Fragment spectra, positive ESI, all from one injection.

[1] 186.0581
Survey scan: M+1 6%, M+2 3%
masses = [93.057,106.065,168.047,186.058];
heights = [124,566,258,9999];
ann = ["C6H7N+•","C7H8N+ (loss of CH4O2S)","C8H10NOS+ (loss of H2O)","C8H12NO2S+ (precursor)"]
Result: Tentative composition C8H12NO2S+. The call may need more than this one scan. Estimated probability 0.73. Retention 259 s. CE 30.

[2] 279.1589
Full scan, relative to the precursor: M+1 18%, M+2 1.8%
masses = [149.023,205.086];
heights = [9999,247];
ann = ["C8H5O3+",""]
Result: Tentatively Dibutyl phthalate, CCCCOC(=O)c1ccccc1C(=O)OCCCC or a related isomer (C16H22O4, [M+H]+). Class: Benzene and substituted derivatives. Estimated probability 0.57. Retention 262 s. CE 30.
Chance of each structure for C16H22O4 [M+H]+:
  Dibutyl phthalate, CCCCOC(=O)c1ccccc1C(=O)OCCCC (44%)
  Diisobutyl phthalate, CC(C)COC(=O)c1ccccc1C(=O)OCC(C)C (6%)
  Octyl hydrogen phthalate, CCCCCCCCOC(=O)c1ccccc1C(=O)O (5%)
  none of these (45%)

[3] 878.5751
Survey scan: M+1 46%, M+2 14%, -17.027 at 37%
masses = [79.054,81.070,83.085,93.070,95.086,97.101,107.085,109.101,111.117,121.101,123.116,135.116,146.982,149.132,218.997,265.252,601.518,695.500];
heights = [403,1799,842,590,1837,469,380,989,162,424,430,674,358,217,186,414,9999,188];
ann = ["C6H7+","C6H9+","C6H11+","C7H9+","C7H11+","C7H13+","","C8H13+","","C9H13+","C9H15+","C10H15+","","","","C18H33O+","C39H69O4+",""]
Result: C45H85NO13P+; most likely C45H81O13P as [M+NH4]+. No structure assigned. Estimated probability 0.72. Retention 264 s. CE 30.

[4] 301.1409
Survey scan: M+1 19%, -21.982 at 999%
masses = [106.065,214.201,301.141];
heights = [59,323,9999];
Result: Ion formula C16H22NaO4+; adduct and structure open. This scan alone may not settle the call. Retention 263 s. CE 30.

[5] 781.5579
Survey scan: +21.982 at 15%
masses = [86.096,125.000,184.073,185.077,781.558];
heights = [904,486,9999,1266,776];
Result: Lipid PC 36:5 (C44H78NO8P, [M+H]+); chains and positions are not fixed. What was isolated is the M+1 isotope of that ion. Estimated probability 0.93. Retention 273 s. CE 30.

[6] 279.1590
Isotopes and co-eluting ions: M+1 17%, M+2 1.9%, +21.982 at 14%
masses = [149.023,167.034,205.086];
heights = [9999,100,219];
ann = ["C8H5O3+","",""]
Result: C16H23O4+; most likely C16H22O4 as [M+H]+. No structure assigned. Class: Benzene and substituted derivatives. Estimated probability 0.77. Retention 272 s. CE 30.
Chance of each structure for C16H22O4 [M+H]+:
  Dibutyl phthalate, CCCCOC(=O)c1ccccc1C(=O)OCCCC (44%)
  Diisobutyl phthalate, CC(C)COC(=O)c1ccccc1C(=O)OCC(C)C (8%)
  Octyl hydrogen phthalate, CCCCCCCCOC(=O)c1ccccc1C(=O)O (6%)
  none of these (42%)

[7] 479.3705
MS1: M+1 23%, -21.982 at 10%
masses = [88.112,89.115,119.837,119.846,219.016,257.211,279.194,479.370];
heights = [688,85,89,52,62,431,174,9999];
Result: Tentative composition C27H52NaO5+. Retention 254 s. CE 30.

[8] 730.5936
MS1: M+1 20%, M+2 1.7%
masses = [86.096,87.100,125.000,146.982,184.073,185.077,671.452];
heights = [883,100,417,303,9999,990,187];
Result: Lipid SM 36:2;O2 (C41H81N2O6P, [M+H]+); chains and positions are not fixed. What was isolated is the M+1 isotope of that ion. Estimated probability 0.93. Retention 282 s. CE 30.

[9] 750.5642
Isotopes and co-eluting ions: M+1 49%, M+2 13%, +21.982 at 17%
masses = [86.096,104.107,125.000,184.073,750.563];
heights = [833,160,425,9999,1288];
ann = ["C5H12N+","","C2H6O4P+","C5H15NO4P+","C40H81NO9P+ (precursor)"]
Result: Ion formula C40H81NO9P+; adduct and structure open. Class: Glycerophospholipids. Estimated probability 1.00. Retention 275 s. CE 30.

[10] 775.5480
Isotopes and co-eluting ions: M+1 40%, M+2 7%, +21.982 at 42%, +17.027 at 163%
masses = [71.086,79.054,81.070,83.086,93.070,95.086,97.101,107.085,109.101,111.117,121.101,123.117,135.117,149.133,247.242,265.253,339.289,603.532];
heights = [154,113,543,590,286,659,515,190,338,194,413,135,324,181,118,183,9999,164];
ann = ["","","C6H9+","C6H11+","","C7H11+","C7H13+","","","","C9H13+","","","","","","C21H39O3+",""]
Result: C42H80O10P+; most likely C42H79O10P as [M+H]+. No structure assigned. Class: Glycerophospholipids. Estimated probability 0.78. Retention 276 s. CE 30.

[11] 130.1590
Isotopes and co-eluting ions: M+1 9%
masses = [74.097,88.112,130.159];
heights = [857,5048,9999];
ann = ["C4H12N+ (loss of C4H8)","C5H14N+ (loss of C3H6)","C8H20N+ (precursor)"]
Result: Ion formula C8H20N+; adduct and structure open. Class: Organonitrogen compounds. Estimated probability 1.00. Retention 280 s. CE 30.

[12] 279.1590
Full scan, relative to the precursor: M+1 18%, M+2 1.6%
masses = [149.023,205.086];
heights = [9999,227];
ann = ["C8H5O3+",""]
Result: Tentatively Dibutyl phthalate, CCCCOC(=O)c1ccccc1C(=O)OCCCC or a related isomer (C16H22O4, [M+H]+). Class: Benzene and substituted derivatives. Estimated probability 0.57. Retention 260 s. CE 30.
Chance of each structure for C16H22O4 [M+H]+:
  Dibutyl phthalate, CCCCOC(=O)c1ccccc1C(=O)OCCCC (44%)
  Diisobutyl phthalate, CC(C)COC(=O)c1ccccc1C(=O)OCC(C)C (7%)
  Octyl hydrogen phthalate, CCCCCCCCOC(=O)c1ccccc1C(=O)O (6%)
  none of these (43%)

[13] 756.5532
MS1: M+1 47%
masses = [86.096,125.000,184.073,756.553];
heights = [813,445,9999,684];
ann = ["C5H12N+","C2H6O4P+","C5H15NO4P+","C42H79NO8P+ (precursor)"]
Result: C42H79NO8P+; most likely C42H78NO8P as [M+H]+. No structure assigned. Class: Glycerophospholipids. Estimated probability 0.93. Retention 278 s. CE 30.

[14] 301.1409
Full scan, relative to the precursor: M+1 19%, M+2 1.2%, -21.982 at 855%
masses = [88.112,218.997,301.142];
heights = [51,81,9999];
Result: Ion formula C16H22NaO4+; adduct and structure open. This scan alone may not settle the call. Retention 258 s. CE 30.

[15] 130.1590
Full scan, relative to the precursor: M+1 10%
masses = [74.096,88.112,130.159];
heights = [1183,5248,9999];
ann = ["C4H12N+ (loss of C4H8)","C5H14N+ (loss of C3H6)","C8H20N+ (precursor)"]
Result: Ion formula C8H20N+; adduct and structure open. Class: Organonitrogen compounds. Estimated probability 1.00. Retention 274 s. CE 30.

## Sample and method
Sample origin: Homo sapiens
Instrument: Thermo Q Exactive HF hybrid Orbitrap
Sample metadata: method: reversed phase C18, positive mode; genotype: HADHA knockout; time: 6 days; mass range: lowmz; material: iPSC-derived cardiomyocytes; treatment: fatty acid supplementation
Data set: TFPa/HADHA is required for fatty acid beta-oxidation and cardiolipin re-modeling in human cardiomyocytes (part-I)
